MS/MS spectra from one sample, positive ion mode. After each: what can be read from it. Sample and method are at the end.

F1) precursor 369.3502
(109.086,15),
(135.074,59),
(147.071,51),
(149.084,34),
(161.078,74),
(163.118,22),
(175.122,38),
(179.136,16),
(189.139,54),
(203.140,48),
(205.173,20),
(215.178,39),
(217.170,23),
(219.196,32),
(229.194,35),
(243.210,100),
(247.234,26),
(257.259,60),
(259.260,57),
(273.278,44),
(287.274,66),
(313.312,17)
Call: Best ion formula, uncertain: C27H45+. Some main peaks are unassigned, so the spectrum may be mixed. Eluted at 1697 s.

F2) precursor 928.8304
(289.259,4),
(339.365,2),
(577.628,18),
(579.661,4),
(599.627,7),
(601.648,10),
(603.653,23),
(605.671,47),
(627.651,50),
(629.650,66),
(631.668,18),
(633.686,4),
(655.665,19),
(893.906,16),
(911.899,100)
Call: Best ion formula, uncertain: C59H110NO6+. Eluted at 1691 s.

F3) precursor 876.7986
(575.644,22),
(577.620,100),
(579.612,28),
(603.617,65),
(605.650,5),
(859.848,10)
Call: Best ion formula, uncertain: C55H106NO6+. A better scan would help confirm this. Eluted at 1690 s.

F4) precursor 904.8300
(577.551,9),
(579.573,2),
(603.657,51),
(604.963,8),
(605.588,100) C40H77O3+,
(607.563,11),
(631.607,10),
(887.855,9)
Call: Likely formula C57H106O6 ([M+NH4]+, ion C57H110NO6+). Class: Glycerolipids. A better scan would help confirm this. Estimated probability 0.93. Eluted at 1725 s.

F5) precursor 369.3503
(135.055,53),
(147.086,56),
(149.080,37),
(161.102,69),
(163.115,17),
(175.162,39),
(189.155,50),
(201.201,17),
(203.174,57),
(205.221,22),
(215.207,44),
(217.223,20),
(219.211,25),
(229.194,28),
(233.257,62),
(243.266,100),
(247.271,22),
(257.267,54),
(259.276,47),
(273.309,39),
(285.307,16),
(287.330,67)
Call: Best ion formula, uncertain: C27H45+. A better scan would help confirm this. Some main peaks are unassigned, so the spectrum may be mixed. Eluted at 1688 s.

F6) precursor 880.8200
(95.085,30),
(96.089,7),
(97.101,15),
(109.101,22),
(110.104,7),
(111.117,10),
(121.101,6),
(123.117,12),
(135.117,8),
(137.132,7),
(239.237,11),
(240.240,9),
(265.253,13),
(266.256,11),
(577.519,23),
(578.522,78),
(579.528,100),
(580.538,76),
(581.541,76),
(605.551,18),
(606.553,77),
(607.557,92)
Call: Ion formula C55H108NO6+; adduct and structure open. What was isolated is the M+2 isotope of that ion. Eluted at 1707 s.

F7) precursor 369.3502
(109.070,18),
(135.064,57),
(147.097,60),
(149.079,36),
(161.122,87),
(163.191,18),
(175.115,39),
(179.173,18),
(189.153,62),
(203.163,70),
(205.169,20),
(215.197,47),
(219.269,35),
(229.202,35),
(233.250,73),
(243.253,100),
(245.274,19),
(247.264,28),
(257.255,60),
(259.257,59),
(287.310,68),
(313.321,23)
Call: Ion formula C27H45+; adduct and structure open. A better scan would help confirm this. Some main peaks are unassigned, so the spectrum may be mixed. Eluted at 1707 s.

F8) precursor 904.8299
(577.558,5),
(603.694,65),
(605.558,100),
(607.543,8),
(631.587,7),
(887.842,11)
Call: Best ion formula, uncertain: C57H110NO6+. Eluted at 1712 s.

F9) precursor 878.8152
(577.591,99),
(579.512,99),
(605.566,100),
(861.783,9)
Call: Best ion formula, uncertain: C55H108NO6+. A better scan would help confirm this. Eluted at 1714 s.

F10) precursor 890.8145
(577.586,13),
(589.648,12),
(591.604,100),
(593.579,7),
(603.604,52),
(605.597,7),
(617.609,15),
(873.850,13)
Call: Ion formula C56H108NO6+; adduct and structure open. A better scan would help confirm this. Eluted at 1696 s.

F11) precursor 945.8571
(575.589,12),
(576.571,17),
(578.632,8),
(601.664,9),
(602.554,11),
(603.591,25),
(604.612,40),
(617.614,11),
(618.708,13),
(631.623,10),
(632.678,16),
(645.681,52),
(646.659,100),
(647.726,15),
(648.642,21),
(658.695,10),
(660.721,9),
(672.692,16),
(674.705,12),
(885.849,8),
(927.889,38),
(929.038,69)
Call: Best ion formula, uncertain: C59H113N2O6+. Another ion of the same compound would help confirm this. Eluted at 1718 s.

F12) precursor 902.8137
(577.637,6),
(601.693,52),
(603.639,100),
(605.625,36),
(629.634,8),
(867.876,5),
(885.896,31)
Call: Ion formula C57H108NO6+; adduct and structure open. A better scan would help confirm this. Eluted at 1688 s.

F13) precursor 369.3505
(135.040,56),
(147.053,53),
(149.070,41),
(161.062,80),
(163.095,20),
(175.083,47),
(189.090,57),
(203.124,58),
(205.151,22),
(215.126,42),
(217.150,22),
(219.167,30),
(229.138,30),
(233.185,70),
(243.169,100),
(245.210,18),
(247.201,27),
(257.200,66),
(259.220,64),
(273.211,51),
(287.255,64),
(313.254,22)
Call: Ion formula C27H45+; adduct and structure open. A better scan would help confirm this. Some main peaks are unassigned, so the spectrum may be mixed. Eluted at 1728 s.

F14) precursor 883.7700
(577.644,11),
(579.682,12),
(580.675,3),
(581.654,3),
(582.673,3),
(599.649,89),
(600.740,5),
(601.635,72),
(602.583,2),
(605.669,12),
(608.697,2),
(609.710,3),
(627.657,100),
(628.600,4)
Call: Ion formula C55H104NaO6+; adduct and structure open. A better scan would help confirm this. Eluted at 1713 s.

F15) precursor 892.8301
(563.607,3),
(565.628,3),
(577.644,17),
(579.647,11),
(591.673,100),
(593.623,93) C40H81O2+,
(605.658,84) C42H85O+,
(607.651,7),
(619.657,31),
(875.926,10)
Call: Best ion formula, uncertain: C56H110NO6+. Estimated probability 0.70. Eluted at 1729 s.

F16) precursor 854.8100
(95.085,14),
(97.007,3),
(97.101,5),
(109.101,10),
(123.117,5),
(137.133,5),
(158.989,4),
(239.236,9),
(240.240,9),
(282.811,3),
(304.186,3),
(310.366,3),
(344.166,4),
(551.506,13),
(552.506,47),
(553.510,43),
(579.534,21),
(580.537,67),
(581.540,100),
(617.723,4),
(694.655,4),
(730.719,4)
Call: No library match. No formula scored well. By mass alone: 123.117 C9H15+, 109.101 C8H13+, 97.101 C7H13+, 95.085 C7H11+. Eluted at 1712 s.

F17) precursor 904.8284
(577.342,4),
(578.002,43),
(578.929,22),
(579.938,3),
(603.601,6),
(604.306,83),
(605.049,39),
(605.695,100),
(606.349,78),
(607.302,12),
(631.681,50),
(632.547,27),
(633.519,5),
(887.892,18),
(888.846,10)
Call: Best ion formula, uncertain: C57H110NO6+. A better scan would help confirm this. Some main peaks are unassigned, so the spectrum may be mixed. Eluted at 1703 s.

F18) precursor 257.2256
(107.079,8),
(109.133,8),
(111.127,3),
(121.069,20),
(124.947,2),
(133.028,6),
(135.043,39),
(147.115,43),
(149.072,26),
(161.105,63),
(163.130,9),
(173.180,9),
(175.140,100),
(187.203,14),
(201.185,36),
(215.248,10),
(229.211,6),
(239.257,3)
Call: Ion formula C19H29+; adduct and structure open. A better scan would help confirm this. Some main peaks are unassigned, so the spectrum may be mixed. Eluted at 1700 s.

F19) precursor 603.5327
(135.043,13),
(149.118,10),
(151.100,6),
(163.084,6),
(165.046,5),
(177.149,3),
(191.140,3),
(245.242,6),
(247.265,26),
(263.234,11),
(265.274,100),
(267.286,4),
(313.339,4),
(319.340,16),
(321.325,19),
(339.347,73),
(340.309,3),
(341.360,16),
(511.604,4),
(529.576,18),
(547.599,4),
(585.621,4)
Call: Best ion formula, uncertain: C39H71O4+. A better scan would help confirm this. Eluted at 1691 s.

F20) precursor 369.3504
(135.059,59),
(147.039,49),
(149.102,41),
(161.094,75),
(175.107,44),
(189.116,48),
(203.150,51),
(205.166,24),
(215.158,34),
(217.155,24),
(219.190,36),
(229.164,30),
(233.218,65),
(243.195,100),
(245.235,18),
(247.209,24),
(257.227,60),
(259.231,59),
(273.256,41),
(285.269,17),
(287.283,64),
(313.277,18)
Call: Ion formula C27H45+; adduct and structure open. A better scan would help confirm this. Some main peaks are unassigned, so the spectrum may be mixed. Eluted at 1717 s.

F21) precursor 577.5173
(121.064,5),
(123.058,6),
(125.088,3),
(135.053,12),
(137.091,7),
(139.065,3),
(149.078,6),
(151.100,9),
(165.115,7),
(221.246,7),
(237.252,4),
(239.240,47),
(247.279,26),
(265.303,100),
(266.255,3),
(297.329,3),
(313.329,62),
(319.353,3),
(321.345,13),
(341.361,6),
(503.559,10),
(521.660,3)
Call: Ion formula C37H69O4+; adduct and structure open. A better scan would help confirm this. Some main peaks are unassigned, so the spectrum may be mixed. Eluted at 1689 s.

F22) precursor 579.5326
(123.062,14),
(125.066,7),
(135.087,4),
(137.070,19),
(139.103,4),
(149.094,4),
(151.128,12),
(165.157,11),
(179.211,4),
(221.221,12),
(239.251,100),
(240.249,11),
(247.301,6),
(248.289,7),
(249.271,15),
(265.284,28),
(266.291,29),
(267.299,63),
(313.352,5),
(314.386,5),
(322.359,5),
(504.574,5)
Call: Ion formula C37H71O4+; adduct and structure open. A better scan would help confirm this. Eluted at 1711 s.

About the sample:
Instrument: LTQ Velos ETD
Preparation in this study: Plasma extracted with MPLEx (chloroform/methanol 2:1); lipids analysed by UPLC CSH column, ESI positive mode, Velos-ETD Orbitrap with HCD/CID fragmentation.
Method: LC-MS/MS lipidomics, positive mode
Run type: pooled QC
Dataset: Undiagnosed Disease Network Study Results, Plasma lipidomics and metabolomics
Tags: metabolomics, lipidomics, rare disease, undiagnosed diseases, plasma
